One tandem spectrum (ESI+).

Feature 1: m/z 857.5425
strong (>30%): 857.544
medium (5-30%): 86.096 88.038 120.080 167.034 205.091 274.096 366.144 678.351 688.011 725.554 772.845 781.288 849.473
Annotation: By mass alone: 88.038 C3H6NO2+, 86.096 C5H12N+. Possible markers: 86.096 (leucine or isoleucine immonium). Formula: undetermined. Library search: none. Eluted at 215 s.

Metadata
Species: Homo sapiens
Mass spectrometer: maXis
Study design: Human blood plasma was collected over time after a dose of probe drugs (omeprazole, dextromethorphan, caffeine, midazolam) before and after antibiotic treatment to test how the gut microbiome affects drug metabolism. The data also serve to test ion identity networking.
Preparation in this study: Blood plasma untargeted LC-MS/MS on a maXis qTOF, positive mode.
Material: blood plasma
Method: LC-MS/MS positive mode maXis
Clinical group: before antibiotics
Time: 000 min after dosing
Treatment: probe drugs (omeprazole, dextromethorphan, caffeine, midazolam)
Dataset: INN - Drug Metabolism Blood
Keywords: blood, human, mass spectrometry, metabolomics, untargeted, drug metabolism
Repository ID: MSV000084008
